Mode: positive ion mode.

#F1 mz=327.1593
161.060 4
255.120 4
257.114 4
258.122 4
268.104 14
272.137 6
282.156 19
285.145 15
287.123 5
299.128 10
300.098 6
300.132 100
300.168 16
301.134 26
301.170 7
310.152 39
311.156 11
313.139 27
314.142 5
Likely metal adduct ion. Confidence 0.55. RT 6.8 min.

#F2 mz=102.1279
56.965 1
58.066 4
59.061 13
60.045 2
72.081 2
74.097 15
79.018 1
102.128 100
Likely Triethylamine, CCN(CC)CC (C6H15N, [M+H]+). Class: Organonitrogen compounds. Confidence 0.79. RT 6.8 min.
Peak formulas, by exact mass: 58.066: C3H8N+ (C3H8 lost); 72.081: C4H10N+ (C2H6 lost); 74.097: C4H12N+ (C2H4 lost); 102.128: precursor
Candidates for C6H15N [M+H]+, with the chance of each: Triethylamine, CCN(CC)CC 79%; something else 21%

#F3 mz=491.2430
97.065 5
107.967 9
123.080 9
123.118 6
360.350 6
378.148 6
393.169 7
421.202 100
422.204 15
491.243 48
Low-mass fragments fit 123.118 C9H15+, 97.065 C6H9O+. Formula: undetermined. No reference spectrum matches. RT 6.9 min.

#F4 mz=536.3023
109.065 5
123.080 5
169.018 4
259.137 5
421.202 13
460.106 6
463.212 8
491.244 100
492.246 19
Neutral losses: C2H7N to 491.244. Ranked ion formulas (unconfirmed): C27H47NNaO6S+ 0.18. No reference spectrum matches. RT 6.9 min.

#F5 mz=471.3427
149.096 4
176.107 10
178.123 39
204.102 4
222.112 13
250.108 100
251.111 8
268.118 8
Ion formula probably C25H47N2O6+. This ion alone may not settle the call. Confidence 0.65. RT 6.9 min.
Peak formulas, by exact mass: 149.096: C10H13O+; 176.107: C11H14NO+; 178.123: C11H16NO+; 204.102: C12H14NO2+; 222.112: C12H16NO3+; 250.108: C13H16NO4+

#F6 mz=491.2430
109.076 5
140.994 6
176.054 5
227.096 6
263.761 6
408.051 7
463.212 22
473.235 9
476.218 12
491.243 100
Neutral losses: C2H4 to 463.212. Low-mass fragments fit 109.076 C6H9N2+. Formula: undetermined. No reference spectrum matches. RT 7.0 min.

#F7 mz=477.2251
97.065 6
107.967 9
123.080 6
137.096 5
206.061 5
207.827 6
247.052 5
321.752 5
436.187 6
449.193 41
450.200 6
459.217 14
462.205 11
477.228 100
Neutral losses: C2H4 to 449.193. Low-mass fragments fit 97.065 C6H9O+. Formula: undetermined. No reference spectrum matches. RT 7.0 min.

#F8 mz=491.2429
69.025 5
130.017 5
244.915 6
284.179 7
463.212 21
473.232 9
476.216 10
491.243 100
Neutral losses: H2O to 473.232, C2H4 to 463.212. Formula: undetermined. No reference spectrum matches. RT 7.0 min.

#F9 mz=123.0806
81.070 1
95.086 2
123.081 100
Ion C8H11O+, likely [M+H]+ of C8H10O; structure open. Confidence 0.88. RT 7.0 min.
Peak formulas, by exact mass: 81.070: C6H9+ (C2H2O lost); 95.086: C7H11+ (CO lost)
Candidates for C8H10O [M+H]+, with the chance of each: 2,6-Xylenol, Cc1cccc(C)c1O 17%; 2,3-dimethylphenol, Cc1cccc(O)c1C 8%; 3,4-Xylenol, Cc1ccc(O)cc1C 6%; 2-Phenylethanol, OCCc1ccccc1 5%; 2,4-dimethylphenol, Cc1ccc(O)c(C)c1 5%; something else 59%

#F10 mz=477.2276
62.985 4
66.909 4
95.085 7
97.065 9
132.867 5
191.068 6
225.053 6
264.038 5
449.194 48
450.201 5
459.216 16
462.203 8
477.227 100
Low-mass fragments fit 97.065 C6H9O+, 95.085 C7H11+. Formula: undetermined. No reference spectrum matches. RT 7.1 min.

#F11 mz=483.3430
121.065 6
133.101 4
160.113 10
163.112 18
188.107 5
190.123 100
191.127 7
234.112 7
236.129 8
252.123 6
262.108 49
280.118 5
Ion formula probably C26H47N2O6+. This ion alone may not settle the call. Confidence 0.75. RT 7.1 min.
Peak formulas, by exact mass: 121.065: C8H9O+; 133.101: C10H13+; 160.113: C11H14N+; 163.112: C11H15O+; 188.107: C12H14NO+; 190.123: C12H16NO+; 234.112: C13H16NO3+; 236.129: C13H18NO3+; 252.123: C13H18NO4+; 262.108: C14H16NO4+

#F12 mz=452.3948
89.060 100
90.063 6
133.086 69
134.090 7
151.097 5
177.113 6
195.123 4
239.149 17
Likely CCCCCCCCCCCCCCOCCOCCOCCOCCOCCO or a close isomer (C24H50O6, [M+NH4]+). Class: Organooxygen compounds. Confidence 0.74. RT 7.1 min.
Peak formulas, by exact mass: 151.097: C6H15O4+; 195.123: C8H19O5+; 239.149: C10H23O6+
Candidates for C24H50O6 [M+NH4]+, with the chance of each: CCCCCCCCCCCCCCOCCOCCOCCOCCOCCO 74%; something else 26%

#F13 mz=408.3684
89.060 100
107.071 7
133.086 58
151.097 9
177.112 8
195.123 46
[M+NH4]+ of C22H46O5; a weak lead is 2-[2-[2-(2-tetradecoxyethoxy)ethoxy]ethoxy]ethanol, CCCCCCCCCCCCCCOCCOCCOCCOCCO or something close to it. Confidence 0.65. RT 7.1 min.
Peak formulas, by exact mass: 107.071: C4H11O3+; 151.097: C6H15O4+; 195.123: C8H19O5+
Candidates for C22H46O5 [M+NH4]+, with the chance of each: 2-[2-[2-(2-tetradecoxyethoxy)ethoxy]ethoxy]ethanol, CCCCCCCCCCCCCCOCCOCCOCCOCCO 65%; something else 35%

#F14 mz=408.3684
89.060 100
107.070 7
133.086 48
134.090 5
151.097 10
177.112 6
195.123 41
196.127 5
[M+NH4]+ of C22H46O5; a weak lead is 2-[2-[2-(2-tetradecoxyethoxy)ethoxy]ethoxy]ethanol, CCCCCCCCCCCCCCOCCOCCOCCOCCO or something close to it. Class: Organooxygen compounds. Confidence 0.65. RT 7.1 min.
Peak formulas, by exact mass: 107.070: C4H11O3+; 151.097: C6H15O4+; 195.123: C8H19O5+
Candidates for C22H46O5 [M+NH4]+, with the chance of each: 2-[2-[2-(2-tetradecoxyethoxy)ethoxy]ethoxy]ethanol, CCCCCCCCCCCCCCOCCOCCOCCOCCO 65%; something else 35%

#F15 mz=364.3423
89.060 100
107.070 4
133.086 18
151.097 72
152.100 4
[M+NH4]+ of C20H42O4; a weak lead is 2-[2-(2-tetradecoxyethoxy)ethoxy]ethanol, CCCCCCCCCCCCCCOCCOCCOCCO or something close to it. Class: Organooxygen compounds. Confidence 0.60. RT 7.1 min.
Peak formulas, by exact mass: 107.070: C4H11O3+; 151.097: C6H15O4+
Candidates for C20H42O4 [M+NH4]+, with the chance of each: 2-[2-(2-tetradecoxyethoxy)ethoxy]ethanol, CCCCCCCCCCCCCCOCCOCCOCCO 60%; something else 40%

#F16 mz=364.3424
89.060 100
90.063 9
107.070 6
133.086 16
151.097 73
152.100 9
[M+NH4]+ of C20H42O4; a weak lead is 2-[2-(2-tetradecoxyethoxy)ethoxy]ethanol, CCCCCCCCCCCCCCOCCOCCOCCO or something close to it. Class: Organooxygen compounds. Confidence 0.59. RT 7.1 min.
Peak formulas, by exact mass: 107.070: C4H11O3+; 151.097: C6H15O4+
Candidates for C20H42O4 [M+NH4]+, with the chance of each: 2-[2-(2-tetradecoxyethoxy)ethoxy]ethanol, CCCCCCCCCCCCCCOCCOCCOCCO 59%; something else 41%

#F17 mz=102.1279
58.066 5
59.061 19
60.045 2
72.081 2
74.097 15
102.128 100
Composition C6H16N+; not identified further. Confidence 0.97. RT 7.2 min.
Peak formulas, by exact mass: 58.066: C3H8N+ (C3H8 lost); 72.081: C4H10N+ (C2H6 lost); 74.097: C4H12N+ (C2H4 lost); 102.128: precursor

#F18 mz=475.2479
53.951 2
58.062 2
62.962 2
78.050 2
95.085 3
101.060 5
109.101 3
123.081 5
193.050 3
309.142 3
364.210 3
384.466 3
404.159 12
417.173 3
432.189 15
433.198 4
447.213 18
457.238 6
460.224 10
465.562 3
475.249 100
Neutral losses: H2O to 457.238. Low-mass fragments fit 109.101 C8H13+, 101.060 C5H9O2+, 95.085 C7H11+. Formula: undetermined. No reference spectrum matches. RT 7.2 min.

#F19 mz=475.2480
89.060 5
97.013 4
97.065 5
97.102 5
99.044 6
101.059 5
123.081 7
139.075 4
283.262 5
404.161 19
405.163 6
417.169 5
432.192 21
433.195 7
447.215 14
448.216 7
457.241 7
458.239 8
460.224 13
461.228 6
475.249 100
Low-mass fragments fit 99.044 C5H7O2+, 97.102 C7H13+, 97.065 C6H9O+, 89.060 C4H9O2+. Possible markers: 89.060 (polyethylene glycol unit). Formula: undetermined. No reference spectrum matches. RT 7.3 min.

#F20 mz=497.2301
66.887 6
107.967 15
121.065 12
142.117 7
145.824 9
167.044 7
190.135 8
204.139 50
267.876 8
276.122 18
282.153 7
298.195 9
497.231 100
Low-mass fragments fit 121.065 C8H9O+. Ranked ion formulas (unconfirmed): C22H38N2NaO7S+ 0.12. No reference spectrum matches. RT 7.3 min.

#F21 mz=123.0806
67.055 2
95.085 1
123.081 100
Ion C8H11O+, likely [M+H]+ of C8H10O; structure open. This scan alone may not settle the call. Confidence 0.73. RT 7.3 min.
Peak formulas, by exact mass: 67.055: C5H7+ (C3H4O lost); 95.085: C7H11+ (CO lost)
Candidates for C8H10O [M+H]+, with the chance of each: 2-Phenylethanol, OCCc1ccccc1 13%; 2,6-Xylenol, Cc1cccc(C)c1O 6%; 2,3-dimethylphenol, Cc1cccc(O)c1C 3%; 2,4-dimethylphenol, Cc1ccc(O)c(C)c1 3%; 2-Ethylphenol, CCc1ccccc1O 3%; something else 72%

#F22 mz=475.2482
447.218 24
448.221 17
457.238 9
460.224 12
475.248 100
Ion formula probably C30H35O5+. This ion alone may not settle the call. Confidence 0.53. RT 7.3 min.
Peak formulas, by exact mass: 447.218: C28H31O5+ (C2H4 lost); 457.238: C30H33O4+ (H2O lost); 460.224: C29H32O5+•; 475.248: precursor

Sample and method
Source: Homo sapiens
Acquired on: Q Exactive
Treatment: peroxymonosulfate bleaching
Method: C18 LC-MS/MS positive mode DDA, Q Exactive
Material: tooth crown (enamel and dentin)
Title: phase 3 300 human teeth samples
Tags: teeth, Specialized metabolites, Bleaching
